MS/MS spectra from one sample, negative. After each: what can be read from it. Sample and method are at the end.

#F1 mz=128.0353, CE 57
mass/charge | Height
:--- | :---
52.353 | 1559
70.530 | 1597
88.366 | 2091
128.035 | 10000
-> The ion is C5H6NO3-. This scan alone may not settle the call. Observed at 7.9 min.

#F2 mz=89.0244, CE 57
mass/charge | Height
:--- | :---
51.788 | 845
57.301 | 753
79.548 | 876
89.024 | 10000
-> The ion is C3H5O3-. This scan alone may not settle the call. Observed at 7.8 min.

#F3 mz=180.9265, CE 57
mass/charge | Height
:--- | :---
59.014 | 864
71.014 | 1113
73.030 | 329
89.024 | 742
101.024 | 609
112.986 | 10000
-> No annotation. The spectrum may be mixed. Observed at 7.8 min.

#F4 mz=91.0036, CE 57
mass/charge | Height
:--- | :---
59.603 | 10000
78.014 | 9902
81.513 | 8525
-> Ion formula probably C2H3O4-. This scan alone may not settle the call. Some main peaks are unassigned, so the spectrum may be mixed. Observed at 7.7 min.

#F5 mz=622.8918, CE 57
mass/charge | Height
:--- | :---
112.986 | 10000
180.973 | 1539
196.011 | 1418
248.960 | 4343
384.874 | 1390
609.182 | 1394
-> Likely inorganic or metal-containing ion. Observed at 7.9 min.

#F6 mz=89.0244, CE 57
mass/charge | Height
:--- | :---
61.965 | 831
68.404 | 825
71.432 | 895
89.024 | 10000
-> The ion is C3H5O3-. This scan alone may not settle the call. Observed at 7.9 min.

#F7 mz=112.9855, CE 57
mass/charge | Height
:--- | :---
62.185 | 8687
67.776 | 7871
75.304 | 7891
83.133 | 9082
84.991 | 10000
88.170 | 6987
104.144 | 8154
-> The ion is C2F3O2-. This scan alone may not settle the call. Some main peaks are unassigned, so the spectrum may be mixed. Observed at 7.9 min.

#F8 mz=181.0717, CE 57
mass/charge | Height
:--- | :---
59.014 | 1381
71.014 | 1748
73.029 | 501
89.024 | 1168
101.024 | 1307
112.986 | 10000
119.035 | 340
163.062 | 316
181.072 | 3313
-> Likely Mannitol, OCC(O)C(O)C(O)C(O)CO or a close isomer (C6H14O6, [M-H]-). Some main peaks are unassigned, so the spectrum may be mixed. The spectrum may be mixed. Observed at 7.9 min.

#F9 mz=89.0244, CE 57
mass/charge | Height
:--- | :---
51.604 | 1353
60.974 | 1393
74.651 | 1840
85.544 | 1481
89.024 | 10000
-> The ion is C3H5O3-. This scan alone may not settle the call. Observed at 7.7 min.

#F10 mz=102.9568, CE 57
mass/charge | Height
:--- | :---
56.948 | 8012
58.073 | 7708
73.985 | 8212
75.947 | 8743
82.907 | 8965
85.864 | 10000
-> Likely inorganic or metal-containing ion. Observed at 7.7 min.

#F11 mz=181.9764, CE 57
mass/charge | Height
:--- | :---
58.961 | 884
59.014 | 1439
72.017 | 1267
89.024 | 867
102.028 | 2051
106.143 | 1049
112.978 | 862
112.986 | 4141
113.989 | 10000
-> Not annotated. Observed at 7.8 min.

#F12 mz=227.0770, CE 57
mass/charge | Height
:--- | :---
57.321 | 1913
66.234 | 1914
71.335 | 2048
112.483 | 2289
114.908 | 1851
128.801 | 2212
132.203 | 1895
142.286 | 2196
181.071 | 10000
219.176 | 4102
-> The ion is C7H15O8-. Some main peaks are unassigned, so the spectrum may be mixed. Observed at 7.7 min.

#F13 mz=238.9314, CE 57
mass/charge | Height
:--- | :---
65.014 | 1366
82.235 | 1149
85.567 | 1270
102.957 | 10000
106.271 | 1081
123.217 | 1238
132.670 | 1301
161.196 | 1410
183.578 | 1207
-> Probably not a sample metabolite as such: salt cluster ion, C3H3O6ClNa3-. This scan alone may not settle the call. Observed at 7.7 min.

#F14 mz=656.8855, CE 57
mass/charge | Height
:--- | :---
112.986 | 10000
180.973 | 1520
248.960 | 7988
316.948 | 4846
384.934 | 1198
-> Likely inorganic or metal-containing ion. Observed at 7.7 min.

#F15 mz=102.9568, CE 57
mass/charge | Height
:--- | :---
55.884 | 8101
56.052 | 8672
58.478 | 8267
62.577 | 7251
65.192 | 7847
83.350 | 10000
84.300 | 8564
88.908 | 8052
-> Likely inorganic or metal-containing ion. This scan alone may not settle the call. Observed at 7.6 min.

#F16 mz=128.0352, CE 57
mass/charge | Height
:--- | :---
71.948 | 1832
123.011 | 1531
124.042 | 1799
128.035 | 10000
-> The ion is C5H6NO3-. Observed at 7.8 min.

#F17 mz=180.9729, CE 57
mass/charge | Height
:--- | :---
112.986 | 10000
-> Probably not a sample metabolite as such: salt cluster ion, C3H3O6Na2-. This scan alone may not settle the call. Observed at 7.7 min.

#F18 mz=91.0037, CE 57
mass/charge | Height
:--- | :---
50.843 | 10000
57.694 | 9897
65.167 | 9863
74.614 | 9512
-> Ion formula probably C2H3O4-. This scan alone may not settle the call. Some main peaks are unassigned, so the spectrum may be mixed. Observed at 7.9 min.

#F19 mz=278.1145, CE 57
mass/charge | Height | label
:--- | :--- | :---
74.025 | 3647 | C2H4NO2-
85.041 | 1345 | C3H5N2O-
87.056 | 1901 | C3H7N2O-
142.062 | 1628 | C5H8N3O2-
173.803 | 602 | 
173.879 | 582 | 
203.083 | 1333 | C11H11N2O2- loss of C2H5NO2
209.981 | 640 | 
217.098 | 1450 | C12H13N2O2- loss of CH3NO2
234.125 | 1090 | C12H16N3O2- loss of CO2
258.164 | 648 | 
278.114 | 10000 | C13H16N3O4- precursor
-> [M-H]- of C13H17N3O4; a weak lead is Phe-Gly-Gly, NC(Cc1ccccc1)C(=O)NCC(=O)NCC(=O)O or something close to it. Observed at 7.8 min.
Candidates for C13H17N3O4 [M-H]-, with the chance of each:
0.70 Phe-Gly-Gly, NC(Cc1ccccc1)C(=O)NCC(=O)NCC(=O)O
0.30 other

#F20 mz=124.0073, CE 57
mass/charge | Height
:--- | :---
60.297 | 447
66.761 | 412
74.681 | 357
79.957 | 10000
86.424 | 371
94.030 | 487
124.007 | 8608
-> C2H7NO3S, seen as [M-H]-; assigned to Taurine, NCCS(=O)(=O)O. Class: Organic sulfonic acids and derivatives. Observed at 7.9 min.
Candidates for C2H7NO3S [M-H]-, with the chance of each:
0.93 Taurine, NCCS(=O)(=O)O
0.04 dimethylsulfamic acid, CN(C)S(=O)(=O)O
0.03 other

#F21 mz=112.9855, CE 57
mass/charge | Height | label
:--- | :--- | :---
73.670 | 7676 | 
84.991 | 10000 | CF3O- loss of CO
-> Likely formula C2HF3O2 ([M-H]-, ion C2F3O2-). This scan alone may not settle the call. Observed at 7.7 min.
Candidates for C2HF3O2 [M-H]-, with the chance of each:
0.25 Trifluoroacetic acid, O=C(O)C(F)(F)F
0.75 other

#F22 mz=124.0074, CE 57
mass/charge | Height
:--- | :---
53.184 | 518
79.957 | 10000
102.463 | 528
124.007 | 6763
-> Likely formula C2H7NO3S ([M-H]-, ion C2H6NO3S-). This scan alone may not settle the call. Observed at 7.8 min.
Candidates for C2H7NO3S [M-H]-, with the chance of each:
0.40 Taurine, NCCS(=O)(=O)O
0.03 dimethylsulfamic acid, CN(C)S(=O)(=O)O
0.57 other

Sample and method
Species: Homo sapiens
MS platform: Thermo Q Exactive HF hybrid Orbitrap
Time: 4 days
Material: A549 cells
Treatment: mock infection (DMEM only)
Strain: A549
This injection: genotype: Human
Data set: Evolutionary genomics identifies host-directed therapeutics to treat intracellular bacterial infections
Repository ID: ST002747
